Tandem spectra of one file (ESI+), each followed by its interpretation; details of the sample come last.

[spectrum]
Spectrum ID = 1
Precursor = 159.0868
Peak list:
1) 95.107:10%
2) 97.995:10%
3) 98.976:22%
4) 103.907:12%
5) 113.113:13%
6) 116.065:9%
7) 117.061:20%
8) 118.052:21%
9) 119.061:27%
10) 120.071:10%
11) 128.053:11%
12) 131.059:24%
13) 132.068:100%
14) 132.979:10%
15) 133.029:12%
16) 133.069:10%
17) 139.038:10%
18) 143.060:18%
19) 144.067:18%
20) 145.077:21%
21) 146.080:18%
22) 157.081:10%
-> Fragments with one fitting formula: 146.080 C6H12NO3+. Eluted at 247 s.

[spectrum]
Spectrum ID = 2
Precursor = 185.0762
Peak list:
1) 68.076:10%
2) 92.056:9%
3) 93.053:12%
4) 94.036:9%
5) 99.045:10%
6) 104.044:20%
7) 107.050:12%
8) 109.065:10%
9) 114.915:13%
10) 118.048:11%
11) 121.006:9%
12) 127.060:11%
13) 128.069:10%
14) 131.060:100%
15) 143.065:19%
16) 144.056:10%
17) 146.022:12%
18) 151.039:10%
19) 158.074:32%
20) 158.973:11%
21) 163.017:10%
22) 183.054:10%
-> Fragments with one fitting formula: 118.048 C4H8NO3+, 93.053 C3H9O3+. Eluted at 97 s.

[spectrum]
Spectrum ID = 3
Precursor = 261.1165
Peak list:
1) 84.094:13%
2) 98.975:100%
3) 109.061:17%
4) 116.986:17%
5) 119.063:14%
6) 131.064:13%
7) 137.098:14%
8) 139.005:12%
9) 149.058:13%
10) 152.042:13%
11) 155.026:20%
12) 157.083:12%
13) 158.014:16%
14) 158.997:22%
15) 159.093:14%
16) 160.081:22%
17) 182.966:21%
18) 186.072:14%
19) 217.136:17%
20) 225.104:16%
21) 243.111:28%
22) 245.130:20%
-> Not annotated. Eluted at 82 s.

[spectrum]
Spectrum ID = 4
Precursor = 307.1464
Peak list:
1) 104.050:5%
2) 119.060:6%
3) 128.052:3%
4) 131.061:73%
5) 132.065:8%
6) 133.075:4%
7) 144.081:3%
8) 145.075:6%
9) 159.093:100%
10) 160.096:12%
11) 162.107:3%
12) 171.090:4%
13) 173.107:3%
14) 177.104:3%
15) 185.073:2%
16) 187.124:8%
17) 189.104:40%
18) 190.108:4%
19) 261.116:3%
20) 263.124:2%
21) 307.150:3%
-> Ranked ion formulas (unconfirmed): C16H23N2O2S+, score 0.19. Eluted at 220 s.

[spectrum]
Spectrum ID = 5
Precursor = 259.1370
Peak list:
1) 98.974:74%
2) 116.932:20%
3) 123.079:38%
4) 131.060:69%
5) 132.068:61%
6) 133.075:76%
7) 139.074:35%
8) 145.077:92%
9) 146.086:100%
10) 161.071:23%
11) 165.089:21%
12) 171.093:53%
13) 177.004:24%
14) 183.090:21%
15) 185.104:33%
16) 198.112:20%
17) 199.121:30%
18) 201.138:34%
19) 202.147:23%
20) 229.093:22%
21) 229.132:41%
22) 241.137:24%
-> Unassigned. Eluted at 200 s.

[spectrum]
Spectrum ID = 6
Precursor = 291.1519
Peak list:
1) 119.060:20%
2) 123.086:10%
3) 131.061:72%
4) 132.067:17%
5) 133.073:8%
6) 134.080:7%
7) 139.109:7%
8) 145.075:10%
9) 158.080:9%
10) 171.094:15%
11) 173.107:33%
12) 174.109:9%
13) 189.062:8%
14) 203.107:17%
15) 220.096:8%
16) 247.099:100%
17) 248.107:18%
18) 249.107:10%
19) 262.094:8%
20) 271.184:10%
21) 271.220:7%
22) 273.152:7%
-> Neutral losses: C3H6 to 249.107. Fragments with one fitting formula: 134.080 C5H12NO3+. Eluted at 251 s.

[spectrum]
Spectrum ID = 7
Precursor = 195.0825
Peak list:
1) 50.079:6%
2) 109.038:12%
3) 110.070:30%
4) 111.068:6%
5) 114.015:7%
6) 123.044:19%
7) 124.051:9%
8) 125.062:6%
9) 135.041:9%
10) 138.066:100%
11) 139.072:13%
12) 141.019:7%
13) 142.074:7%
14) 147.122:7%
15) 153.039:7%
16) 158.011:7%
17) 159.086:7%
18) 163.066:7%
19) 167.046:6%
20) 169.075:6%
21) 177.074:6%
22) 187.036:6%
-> No confident match or formula. Eluted at 162 s.

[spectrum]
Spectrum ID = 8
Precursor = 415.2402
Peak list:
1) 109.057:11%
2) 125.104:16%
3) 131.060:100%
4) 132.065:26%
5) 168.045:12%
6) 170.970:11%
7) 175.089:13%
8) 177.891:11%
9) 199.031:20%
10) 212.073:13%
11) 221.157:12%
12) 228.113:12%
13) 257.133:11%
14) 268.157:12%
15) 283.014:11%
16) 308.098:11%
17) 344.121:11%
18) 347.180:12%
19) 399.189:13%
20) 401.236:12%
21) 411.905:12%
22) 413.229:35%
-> Neutral losses: C5H8 to 347.180. Eluted at 191 s.

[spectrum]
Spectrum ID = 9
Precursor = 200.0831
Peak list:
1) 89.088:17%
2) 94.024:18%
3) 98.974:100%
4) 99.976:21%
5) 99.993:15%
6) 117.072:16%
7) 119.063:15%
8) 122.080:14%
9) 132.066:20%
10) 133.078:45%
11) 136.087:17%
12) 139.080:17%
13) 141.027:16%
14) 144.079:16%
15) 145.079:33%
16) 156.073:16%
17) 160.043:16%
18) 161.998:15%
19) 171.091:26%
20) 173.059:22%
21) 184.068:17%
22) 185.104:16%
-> Fragments with one fitting formula: 122.080 C4H12NO3+. Eluted at 121 s.

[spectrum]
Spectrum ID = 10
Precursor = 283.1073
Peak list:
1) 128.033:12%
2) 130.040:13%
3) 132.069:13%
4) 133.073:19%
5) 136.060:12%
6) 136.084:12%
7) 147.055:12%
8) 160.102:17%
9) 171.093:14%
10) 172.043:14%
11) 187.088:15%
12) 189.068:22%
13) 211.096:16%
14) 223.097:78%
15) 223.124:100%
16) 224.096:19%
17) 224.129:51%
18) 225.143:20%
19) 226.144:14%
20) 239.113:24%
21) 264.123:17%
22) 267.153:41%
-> Unassigned. Eluted at 224 s.

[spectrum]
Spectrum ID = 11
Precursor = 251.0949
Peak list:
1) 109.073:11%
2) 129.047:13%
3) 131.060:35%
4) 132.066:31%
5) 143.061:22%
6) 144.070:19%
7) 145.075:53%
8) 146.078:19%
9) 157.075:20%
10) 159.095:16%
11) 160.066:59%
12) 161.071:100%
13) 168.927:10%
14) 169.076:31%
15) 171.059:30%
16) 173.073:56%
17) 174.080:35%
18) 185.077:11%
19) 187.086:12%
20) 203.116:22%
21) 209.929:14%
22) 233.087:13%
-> Ranked ion formulas (unconfirmed): C11H15N4OS+, score 0.63; C13H16ClN2O+, score 0.16. If right, neutral C11H14N4OS, [M+H]+. Assuming C11H15N4OS+: fragment formulas: 233.087 C11H13N4S+, 187.086 C11H11N2O+, 171.059 C7H11N2OS+, 169.076 C11H9N2+, 161.071 C9H9N2O+, 157.075 C10H9N2+, 145.075 C9H9N2+, 143.061 C9H7N2+, 129.047 C5H9N2S+. Neutral losses: H2O to 233.087. Eluted at 109 s.

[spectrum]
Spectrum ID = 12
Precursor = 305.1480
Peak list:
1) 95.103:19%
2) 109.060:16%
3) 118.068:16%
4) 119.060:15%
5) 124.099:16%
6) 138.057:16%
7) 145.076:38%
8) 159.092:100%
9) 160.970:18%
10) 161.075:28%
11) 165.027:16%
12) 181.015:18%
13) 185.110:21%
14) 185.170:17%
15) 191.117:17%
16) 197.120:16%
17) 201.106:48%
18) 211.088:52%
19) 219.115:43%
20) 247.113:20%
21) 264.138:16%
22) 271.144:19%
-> Neutral losses: C6H10O4 to 159.092. Eluted at 155 s.

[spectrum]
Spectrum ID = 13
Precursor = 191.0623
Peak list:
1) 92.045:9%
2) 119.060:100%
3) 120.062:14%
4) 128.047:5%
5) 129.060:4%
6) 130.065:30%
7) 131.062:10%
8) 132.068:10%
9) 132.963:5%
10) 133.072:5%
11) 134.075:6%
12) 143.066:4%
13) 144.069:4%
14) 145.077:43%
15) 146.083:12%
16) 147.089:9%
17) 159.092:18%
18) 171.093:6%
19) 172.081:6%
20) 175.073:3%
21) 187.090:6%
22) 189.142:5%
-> Ion formula probably C10H11N2S+. Confidence 0.54. Eluted at 177 s.
Fragment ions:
159.092 = C10H11N2+ loss of S
145.077 = C9H9N2+ loss of CH2S
130.065 = C9H8N+ loss of CH3NS
119.060 = C7H7N2+ loss of C3H4S

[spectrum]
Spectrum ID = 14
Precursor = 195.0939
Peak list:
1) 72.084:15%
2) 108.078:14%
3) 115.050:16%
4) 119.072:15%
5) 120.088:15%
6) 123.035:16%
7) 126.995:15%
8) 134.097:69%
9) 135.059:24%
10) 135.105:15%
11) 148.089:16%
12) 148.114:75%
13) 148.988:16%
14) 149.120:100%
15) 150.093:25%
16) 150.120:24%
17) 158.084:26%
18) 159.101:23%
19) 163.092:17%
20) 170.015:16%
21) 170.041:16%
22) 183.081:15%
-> Fragments with one fitting formula: 134.097 C9H12N+. Eluted at 229 s.

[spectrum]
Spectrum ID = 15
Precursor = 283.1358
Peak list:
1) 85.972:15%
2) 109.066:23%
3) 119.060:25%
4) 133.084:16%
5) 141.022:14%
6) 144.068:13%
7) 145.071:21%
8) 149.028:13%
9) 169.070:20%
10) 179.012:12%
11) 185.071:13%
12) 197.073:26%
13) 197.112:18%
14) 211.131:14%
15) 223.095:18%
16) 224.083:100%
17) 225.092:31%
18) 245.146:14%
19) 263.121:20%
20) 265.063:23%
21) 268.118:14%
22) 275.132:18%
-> Fragments with one fitting formula: 109.066 C7H9O+. Eluted at 237 s.

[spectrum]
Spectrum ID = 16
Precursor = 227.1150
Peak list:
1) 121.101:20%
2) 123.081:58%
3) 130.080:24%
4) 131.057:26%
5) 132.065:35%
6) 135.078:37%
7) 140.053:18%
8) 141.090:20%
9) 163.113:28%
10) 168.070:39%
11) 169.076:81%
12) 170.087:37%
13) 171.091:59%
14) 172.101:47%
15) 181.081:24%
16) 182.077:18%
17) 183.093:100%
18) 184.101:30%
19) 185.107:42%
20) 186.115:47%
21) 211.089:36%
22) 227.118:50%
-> Ranked ion formulas (unconfirmed): C14H15N2O+, score 0.27. Neutral losses: C2H2O to 185.107. Eluted at 260 s.

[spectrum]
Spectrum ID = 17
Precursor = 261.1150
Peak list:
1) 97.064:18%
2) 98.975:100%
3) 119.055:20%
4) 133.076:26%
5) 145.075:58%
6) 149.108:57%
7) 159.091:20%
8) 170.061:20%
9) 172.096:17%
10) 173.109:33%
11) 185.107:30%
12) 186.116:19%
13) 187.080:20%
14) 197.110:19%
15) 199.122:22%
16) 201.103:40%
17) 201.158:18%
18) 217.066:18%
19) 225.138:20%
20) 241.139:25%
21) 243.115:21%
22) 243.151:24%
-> Ranked ion formulas (unconfirmed): C15H18ClN2+, score 0.19. Neutral losses: HCl to 225.138. Eluted at 148 s.

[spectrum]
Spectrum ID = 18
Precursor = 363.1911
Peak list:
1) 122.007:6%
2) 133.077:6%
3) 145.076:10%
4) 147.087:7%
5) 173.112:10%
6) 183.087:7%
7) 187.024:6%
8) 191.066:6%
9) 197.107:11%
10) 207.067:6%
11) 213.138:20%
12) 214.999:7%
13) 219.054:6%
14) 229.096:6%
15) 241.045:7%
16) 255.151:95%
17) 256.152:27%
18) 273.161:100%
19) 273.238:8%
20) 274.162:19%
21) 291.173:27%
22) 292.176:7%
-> Ranked ion formulas (unconfirmed): C19H27N2O5+, score 0.10. Eluted at 136 s.

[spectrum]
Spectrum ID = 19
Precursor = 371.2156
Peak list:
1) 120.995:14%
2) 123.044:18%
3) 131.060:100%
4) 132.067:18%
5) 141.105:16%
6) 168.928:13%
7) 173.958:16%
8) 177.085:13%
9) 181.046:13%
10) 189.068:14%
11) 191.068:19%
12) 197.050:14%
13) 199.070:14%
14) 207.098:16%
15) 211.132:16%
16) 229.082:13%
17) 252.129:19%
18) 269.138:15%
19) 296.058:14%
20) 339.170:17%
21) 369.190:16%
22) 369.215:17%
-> Ranked ion formulas (unconfirmed): C18H31N2O6+, score 0.13. Eluted at 184 s.

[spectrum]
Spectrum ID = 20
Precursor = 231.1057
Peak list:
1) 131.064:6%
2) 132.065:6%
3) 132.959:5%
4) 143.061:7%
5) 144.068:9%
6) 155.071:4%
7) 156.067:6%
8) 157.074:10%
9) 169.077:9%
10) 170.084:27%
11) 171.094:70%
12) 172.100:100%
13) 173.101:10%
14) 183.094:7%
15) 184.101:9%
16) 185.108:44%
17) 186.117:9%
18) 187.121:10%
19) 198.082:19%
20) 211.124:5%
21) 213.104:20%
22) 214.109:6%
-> Likely calcium adduct ion: CaC13H19O+. Confidence 0.54. Eluted at 269 s.

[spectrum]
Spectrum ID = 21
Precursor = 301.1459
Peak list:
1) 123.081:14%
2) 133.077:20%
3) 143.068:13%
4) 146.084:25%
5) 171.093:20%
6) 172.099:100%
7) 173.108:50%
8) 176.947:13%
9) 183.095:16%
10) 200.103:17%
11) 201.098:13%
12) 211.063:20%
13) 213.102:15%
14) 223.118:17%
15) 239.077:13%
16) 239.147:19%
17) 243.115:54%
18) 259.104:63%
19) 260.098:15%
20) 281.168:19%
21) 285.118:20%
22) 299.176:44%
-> Not annotated. Eluted at 282 s.

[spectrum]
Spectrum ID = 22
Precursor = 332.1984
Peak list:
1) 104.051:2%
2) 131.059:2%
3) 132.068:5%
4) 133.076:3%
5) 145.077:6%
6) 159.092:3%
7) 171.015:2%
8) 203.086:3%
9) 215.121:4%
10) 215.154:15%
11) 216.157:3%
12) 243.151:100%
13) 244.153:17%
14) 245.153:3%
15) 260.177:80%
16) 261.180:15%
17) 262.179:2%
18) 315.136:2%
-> Ranked ion formulas (unconfirmed): C15H30N3O3S+, score 0.09. Eluted at 166 s.

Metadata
Acquired on: impact
Extract: aerosol headspace collection
Material: sea spray aerosol
Method: injection 10 uL
Project: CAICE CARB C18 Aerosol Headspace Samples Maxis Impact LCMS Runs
Keywords: CAICE
